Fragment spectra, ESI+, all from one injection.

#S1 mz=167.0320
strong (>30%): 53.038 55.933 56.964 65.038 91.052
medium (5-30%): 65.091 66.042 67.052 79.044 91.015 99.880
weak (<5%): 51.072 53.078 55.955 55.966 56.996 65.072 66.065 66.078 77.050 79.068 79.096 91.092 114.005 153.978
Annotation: Likely formula C8H6O4 ([M+H]+, ion C8H7O4+). Much of the strong signal is not assigned to this ion. Retention time: 2.6 min.

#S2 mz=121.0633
strong (>30%): 51.022 [C4H3+ loss of C4H6O] 53.037 [C4H5+ loss of C4H4O] 55.934
medium (5-30%): 50.012 51.940 69.078 77.036 86.902
weak (<5%): 51.062 51.980 53.061 53.069 55.958 55.984 62.024 77.068
Annotation: Composition C8H9O+; not identified further. This scan alone may not settle the call. Confidence 0.95. Retention time: 2.7 min.

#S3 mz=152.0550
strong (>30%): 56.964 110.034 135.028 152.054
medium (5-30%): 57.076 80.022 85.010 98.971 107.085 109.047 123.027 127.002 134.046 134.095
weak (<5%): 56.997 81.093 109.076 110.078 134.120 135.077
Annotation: Mass differences fit NH3 to 135.028. Small ions: 110.034 C4H4N3O+. Formula: undetermined. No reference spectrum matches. Retention time: 2.7 min.

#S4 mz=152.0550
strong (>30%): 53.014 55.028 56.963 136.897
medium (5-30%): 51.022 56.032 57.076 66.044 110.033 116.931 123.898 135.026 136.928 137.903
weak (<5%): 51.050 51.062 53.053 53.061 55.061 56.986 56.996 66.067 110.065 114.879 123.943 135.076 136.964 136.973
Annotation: Best ion formula, uncertain: C5H6N5O+. Much of the strong signal is not assigned to this ion. Retention time: 2.7 min.

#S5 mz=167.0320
strong (>30%): 65.038 [C5H5+] 121.027 [C7H5O2+ loss of CH2O2]
medium (5-30%): 51.021 56.964 65.061 65.072 66.039 67.053 [C5H7+ loss of C3O4] 68.056 68.997 [C3HO2+ loss of C5H6O2] 79.016 80.048 93.033 [C6H5O+ loss of C2H2O3] 103.053 109.067 117.067 121.064 121.991 123.041 123.080 165.187 167.031 [C8H7O4+ precursor]
weak (<5%): 51.034 79.084 89.004 121.112 123.125 153.970
Annotation: Likely formula C8H6O4 ([M+H]+, ion C8H7O4+). Confidence 0.80. Retention time: 2.7 min.

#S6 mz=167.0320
strong (>30%): 55.017 [C3H3O+] 65.038 [C5H5+]
medium (5-30%): 56.965 65.072 66.041 67.015 113.916
weak (<5%): 55.049 55.059 56.995 66.079 74.902 128.087 154.071
Annotation: Likely formula C8H6O4 ([M+H]+, ion C8H7O4+). Confidence 0.71. Retention time: 2.7 min.
Ranked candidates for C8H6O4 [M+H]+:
(5-formyl-2-hydroxyphenyl) formate, O=COc1cc(C=O)ccc1O, p=0.07
COc1c(O)c2oc1cc2C=O, p=0.05
other, p=0.88

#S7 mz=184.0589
strong (>30%): 138.053 [C7H8NO2+ loss of CH2O2]
medium (5-30%): 84.043 [C4H6NO+] 86.992 87.099 90.945 98.029 103.883 109.028 [C6H5O2+ loss of C2H5NO2] 110.057 111.066 113.939 126.090 128.888 138.016 141.956 148.035 167.807 184.057 [C8H10NO4+ precursor]
weak (<5%): 72.079 82.063 109.072 127.004 128.142 138.122 139.979 148.876 171.040 171.181
Annotation: Likely formula C8H9NO4 ([M+H]+, ion C8H10NO4+). Confidence 0.83. Retention time: 2.7 min.

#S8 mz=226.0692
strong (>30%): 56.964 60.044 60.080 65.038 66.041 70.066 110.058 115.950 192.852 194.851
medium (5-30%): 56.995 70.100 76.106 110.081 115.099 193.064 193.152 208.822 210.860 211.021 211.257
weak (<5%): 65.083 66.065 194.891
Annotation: Composition C10H12NO5+; not identified further. This scan alone may not settle the call. Much of the strong signal is not assigned to this ion. Retention time: 2.8 min.

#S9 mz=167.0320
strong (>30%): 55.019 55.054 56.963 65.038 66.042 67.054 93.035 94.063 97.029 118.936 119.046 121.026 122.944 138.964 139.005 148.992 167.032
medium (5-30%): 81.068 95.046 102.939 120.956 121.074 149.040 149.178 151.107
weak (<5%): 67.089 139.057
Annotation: Likely formula C8H6O4 ([M+H]+, ion C8H7O4+). Retention time: 2.8 min.

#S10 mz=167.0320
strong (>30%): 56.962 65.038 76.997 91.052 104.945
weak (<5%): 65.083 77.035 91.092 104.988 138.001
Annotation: Best ion formula, uncertain: C8H7O4+. Much of the strong signal is not assigned to this ion. Retention time: 2.8 min.

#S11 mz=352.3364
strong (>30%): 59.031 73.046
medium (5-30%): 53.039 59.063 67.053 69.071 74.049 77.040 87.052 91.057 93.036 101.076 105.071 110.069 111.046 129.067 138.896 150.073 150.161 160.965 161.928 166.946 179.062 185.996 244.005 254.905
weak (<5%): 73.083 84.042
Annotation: Small ions: 67.053 C5H7+, 53.039 C4H5+. Formula: undetermined. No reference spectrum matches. Retention time: 2.8 min.

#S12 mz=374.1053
strong (>30%): 78.034 [C5H4N+] 86.096 [C5H12N+] 124.037 [C6H6NO2+]
medium (5-30%): 55.055 [C4H7+] 69.033 [C4H5O+] 71.068 72.078 84.043 [C4H6NO+] 84.083 87.052 88.038 [C3H6NO2+] 90.053 96.042 98.022 113.106 123.075 129.099 130.047 140.030 141.017 [C6H5O4+] 154.854 162.045 176.012 176.873 183.078 [C13H11O+] 201.937 214.896 215.872
Annotation: Best ion formula, uncertain: C15H20NO10+. Confidence 0.54. Retention time: 2.8 min.

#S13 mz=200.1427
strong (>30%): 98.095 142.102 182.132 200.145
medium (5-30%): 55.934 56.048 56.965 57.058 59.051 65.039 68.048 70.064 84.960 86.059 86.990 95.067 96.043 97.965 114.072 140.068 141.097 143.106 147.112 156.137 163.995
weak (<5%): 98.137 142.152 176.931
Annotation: Mass differences fit H2O to 182.132. Small ions: 70.064 C4H8N+, 56.048 C3H6N+. Possible markers: 70.064 (proline immonium). Formula: undetermined. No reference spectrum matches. Retention time: 2.9 min.

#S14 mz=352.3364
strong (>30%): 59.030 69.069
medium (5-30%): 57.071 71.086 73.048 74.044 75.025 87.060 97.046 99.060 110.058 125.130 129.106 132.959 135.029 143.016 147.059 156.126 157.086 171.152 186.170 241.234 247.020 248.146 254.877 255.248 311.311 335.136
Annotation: Small ions: 71.086 C5H11+, 69.069 C5H9+. Formula: undetermined. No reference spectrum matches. Retention time: 2.9 min.

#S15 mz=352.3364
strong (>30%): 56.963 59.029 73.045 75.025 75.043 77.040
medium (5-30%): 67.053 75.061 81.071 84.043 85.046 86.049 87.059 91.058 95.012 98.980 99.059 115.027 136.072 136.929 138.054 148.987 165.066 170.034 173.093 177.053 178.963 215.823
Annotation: Small ions: 138.054 C7H8NO2+, 95.012 C5H3O2+, 75.043 C3H7O2+, 67.053 C5H7+. Formula: undetermined. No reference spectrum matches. Retention time: 2.9 min.

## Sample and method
Source: Brachypodium distachyon
Instrument: 6520 Quadrupole Time-of-Flight LC/MS
Strain: Bd21 and SBW25
Material: plant growth solution
Data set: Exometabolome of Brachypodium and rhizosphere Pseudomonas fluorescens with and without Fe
